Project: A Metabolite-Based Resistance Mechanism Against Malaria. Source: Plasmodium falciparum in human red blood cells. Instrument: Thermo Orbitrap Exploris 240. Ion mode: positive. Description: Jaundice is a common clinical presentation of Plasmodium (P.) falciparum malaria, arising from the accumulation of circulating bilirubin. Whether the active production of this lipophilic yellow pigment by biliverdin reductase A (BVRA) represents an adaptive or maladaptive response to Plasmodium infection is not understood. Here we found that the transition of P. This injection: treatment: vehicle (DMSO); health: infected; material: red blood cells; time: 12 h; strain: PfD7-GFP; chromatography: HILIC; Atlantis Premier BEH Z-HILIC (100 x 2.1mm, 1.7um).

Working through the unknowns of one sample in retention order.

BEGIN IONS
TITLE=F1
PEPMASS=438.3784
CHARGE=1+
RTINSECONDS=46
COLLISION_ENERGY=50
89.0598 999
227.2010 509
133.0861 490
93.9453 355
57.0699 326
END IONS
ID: C23H52NO6+; most likely C23H48O6 as [M+NH4]+. No structure assigned. Class: Organooxygen compounds. This scan alone may not settle the call. Confidence 0.92.
Chance of each structure for C23H48O6 [M+NH4]+: 2-[2-[2-[2-(2-tridecoxyethoxy)ethoxy]ethoxy]ethoxy]ethanol, CCCCCCCCCCCCCOCCOCCOCCOCCOCCO, p=30%; none of these, p=70%
Peak assignments: 227.2010: C14H27O2+; 57.0699: C4H9+

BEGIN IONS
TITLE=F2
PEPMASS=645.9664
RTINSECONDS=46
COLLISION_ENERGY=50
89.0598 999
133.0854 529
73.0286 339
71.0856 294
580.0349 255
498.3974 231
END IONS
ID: Low-mass fragments fit 133.0854 C6H13O3+, 89.0598 C4H9O2+, 73.0286 C3H5O2+, 71.0856 C5H11+. Often a marker: 133.0854 (polyethylene glycol unit), 89.0598 (polyethylene glycol unit); isomers are possible.

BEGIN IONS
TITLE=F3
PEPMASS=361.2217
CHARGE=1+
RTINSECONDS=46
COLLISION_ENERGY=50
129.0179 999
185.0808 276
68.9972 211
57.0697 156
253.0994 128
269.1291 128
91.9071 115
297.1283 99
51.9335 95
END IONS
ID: [M+H]+ of C18H32O7, probably Tributyl citrate, CCCCOC(=O)CC(O)(CC(=O)OCCCC)C(=O)OCCCC. Class: Carboxylic acids and derivatives. Confidence 0.72.
Chance of each structure for C18H32O7 [M+H]+: Tributyl citrate, CCCCOC(=O)CC(O)(CC(=O)OCCCC)C(=O)OCCCC, p=72%; dibutyl 2-(1-butylperoxyethenyl)-2-hydroxybutanedioate, C=C(OOCCCC)C(O)(CC(=O)OCCCC)C(=O)OCCCC, p=8%; tris(2-methylpropyl) 2-hydroxypropane-1,2,3-tricarboxylate, CC(C)COC(=O)CC(O)(CC(=O)OCC(C)C)C(=O)OCC(C)C, p=4%; none of these, p=16%
Peak assignments: 185.0808: C9H13O4+; 129.0179: C5H5O4+; 68.9972: C3HO2+; 57.0697: C4H9+ (*CCCC)

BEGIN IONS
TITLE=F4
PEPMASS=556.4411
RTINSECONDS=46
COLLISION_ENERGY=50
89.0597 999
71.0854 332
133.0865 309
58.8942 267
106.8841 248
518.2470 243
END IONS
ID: [M+NH4]+ of C28H58O9; a weak lead is Octaethylene glycol monododecyl ether, CCCCCCCCCCCCOCCOCCOCCOCCOCCOCCOCCOCCO or something close to it. Class: Organooxygen compounds. Confidence 0.64.
Chance of each structure for C28H58O9 [M+NH4]+: Octaethylene glycol monododecyl ether, CCCCCCCCCCCCOCCOCCOCCOCCOCCOCCOCCOCCO, p=64%; none of these, p=36%
Peak assignments: 133.0865: C6H13O3+; 89.0597: C4H9O2+; 71.0854: C5H11+

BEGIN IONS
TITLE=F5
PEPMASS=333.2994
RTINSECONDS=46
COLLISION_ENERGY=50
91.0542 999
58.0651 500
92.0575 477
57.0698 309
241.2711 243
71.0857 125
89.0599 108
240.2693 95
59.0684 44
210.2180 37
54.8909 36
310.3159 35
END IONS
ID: [M+H]+ of C19H40O4; a weak lead is 2-[2-(2-tridecoxyethoxy)ethoxy]ethanol, CCCCCCCCCCCCCOCCOCCOCCO or something close to it. Confidence 0.52. The spectrum may be mixed.
Chance of each structure for C19H40O4 [M+H]+: 2-[2-(2-tridecoxyethoxy)ethoxy]ethanol, CCCCCCCCCCCCCOCCOCCOCCO, p=52%; 2-[2-[2-(11-methyldodecoxy)ethoxy]ethoxy]ethanol, CC(C)CCCCCCCCCCOCCOCCOCCO, p=3%; none of these, p=45%
Peak assignments: 91.0542: C7H7+; 71.0857: C5H11+; 57.0698: C4H9+

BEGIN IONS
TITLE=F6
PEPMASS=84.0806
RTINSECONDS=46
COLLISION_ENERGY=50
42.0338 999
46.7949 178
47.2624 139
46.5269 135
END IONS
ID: C5H10N+; most likely C5H9N as [M+H]+. No structure assigned. This scan alone may not settle the call. Confidence 0.78.
Chance of each structure for C5H9N [M+H]+: Pentanenitrile, CCCCC#N, p=13%; Isovaleronitrile, CC(C)CC#N, p=3%; none of these, p=84%
Peak assignments: 42.0338: C2H4N+

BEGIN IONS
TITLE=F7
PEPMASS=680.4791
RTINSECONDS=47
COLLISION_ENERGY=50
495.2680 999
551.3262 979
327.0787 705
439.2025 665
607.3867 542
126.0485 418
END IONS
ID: The ion is C42H67NO4P+.

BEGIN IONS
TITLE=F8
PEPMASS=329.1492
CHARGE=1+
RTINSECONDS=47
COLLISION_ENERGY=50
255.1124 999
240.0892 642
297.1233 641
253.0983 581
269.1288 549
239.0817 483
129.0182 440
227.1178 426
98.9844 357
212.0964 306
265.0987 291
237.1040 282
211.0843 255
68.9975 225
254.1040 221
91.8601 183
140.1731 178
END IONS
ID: C18H21N2O4+; most likely C18H20N2O4 as [M+H]+. No structure assigned. Confidence 0.85.
Chance of each structure for C18H20N2O4 [M+H]+: C=CC1=C(C)C(=O)NC1=Cc1[nH]c(C=O)c(CCC(=O)OC)c1C, p=13%; CCC1=C2CCc3c([nH]c(C=O)c3CCC(=O)OC)C=C2NC1=O, p=6%; C=CC1=C(C)C(=Cc2[nH]c(C=O)c(CCC(=O)OC)c2C)NC1=O, p=5%; none of these, p=76%
Peak assignments: 297.1233: C17H17N2O3+; 269.1288: C16H17N2O2+; 255.1124: C15H15N2O2+; 240.0892: C14H12N2O2+•; 239.0817: C14H11N2O2+; 227.1178: C14H15N2O+; 211.0843: C10H13NO4+•; 129.0182: C5H5O4+; 68.9975: C3HO2+

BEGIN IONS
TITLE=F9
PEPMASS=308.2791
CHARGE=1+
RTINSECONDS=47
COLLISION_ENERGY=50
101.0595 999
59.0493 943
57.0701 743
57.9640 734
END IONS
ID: C16H38NO4+; most likely C16H34O4 as [M+NH4]+. No structure assigned. Class: Organooxygen compounds. This scan alone may not settle the call. Confidence 0.89.
Chance of each structure for C16H34O4 [M+NH4]+: 2-[2-(2-decoxyethoxy)ethoxy]ethanol, CCCCCCCCCCOCCOCCOCCO, p=43%; none of these, p=57%
Peak assignments: 101.0595: C5H9O2+; 59.0493: C3H7O+; 57.0701: C4H9+

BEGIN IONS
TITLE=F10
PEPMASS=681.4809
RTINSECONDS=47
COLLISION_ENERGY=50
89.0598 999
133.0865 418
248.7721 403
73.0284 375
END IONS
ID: The ion is C42H67NO4P+. What was isolated is the M+1 isotope of that ion. The spectrum may be mixed.

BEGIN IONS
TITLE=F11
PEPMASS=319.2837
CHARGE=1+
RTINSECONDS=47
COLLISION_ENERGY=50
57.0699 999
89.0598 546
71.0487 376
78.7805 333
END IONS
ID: The ion is C18H39O4+. Confidence 0.96.
Chance of each structure for C18H38O4 [M+H]+: CCCCCCCCOCCOCCOCCOC(C)(C)C, p=9%; Triethylene Glycol Monododecyl Ether, CCCCCCCCCCCCOCCOCCOCCO, p=5%; 2-[2-[2-(10-methylundecoxy)ethoxy]ethoxy]ethanol, CC(C)CCCCCCCCCOCCOCCOCCO, p=3%; none of these, p=83%
Peak assignments: 71.0487: C4H7O+; 57.0699: C4H9+

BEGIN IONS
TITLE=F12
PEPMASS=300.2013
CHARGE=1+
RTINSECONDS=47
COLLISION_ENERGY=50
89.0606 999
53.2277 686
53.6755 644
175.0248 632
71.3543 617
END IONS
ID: Best ion formula, uncertain: C12H30NO7+. This scan alone may not settle the call. Some main peaks are unassigned, so the spectrum may be mixed.

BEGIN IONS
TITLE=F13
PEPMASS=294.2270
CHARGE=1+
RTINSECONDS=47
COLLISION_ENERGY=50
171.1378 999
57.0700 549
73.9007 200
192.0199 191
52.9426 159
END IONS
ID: Best ion formula, uncertain: C14H32NO5+. Some main peaks are unassigned, so the spectrum may be mixed.

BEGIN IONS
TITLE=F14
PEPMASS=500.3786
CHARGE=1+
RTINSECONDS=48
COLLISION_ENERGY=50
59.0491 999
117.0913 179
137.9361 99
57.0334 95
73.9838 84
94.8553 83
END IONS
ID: [M+NH4]+ of C24H50O9; best candidate, uncertain: PPG (8), CC(O)COC(C)COC(C)COC(C)COC(C)COC(C)COC(C)COC(C)CO. Class: Organooxygen compounds. Confidence 0.70.
Chance of each structure for C24H50O9 [M+NH4]+: PPG (8), CC(O)COC(C)COC(C)COC(C)COC(C)COC(C)COC(C)COC(C)CO, p=70%; CC(O)COC(C)COC(C)COC(C)COCC(C)OCC(C)OCC(C)OCC(C)O, p=6%; none of these, p=24%
Peak assignments: 117.0913: C6H13O2+; 59.0491: C3H7O+; 57.0334: C3H5O+

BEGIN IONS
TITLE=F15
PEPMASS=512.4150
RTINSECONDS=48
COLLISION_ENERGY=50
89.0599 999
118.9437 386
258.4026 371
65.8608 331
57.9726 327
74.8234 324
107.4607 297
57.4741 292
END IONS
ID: Best ion formula, uncertain: C26H58NO8+. Some main peaks are unassigned, so the spectrum may be mixed.
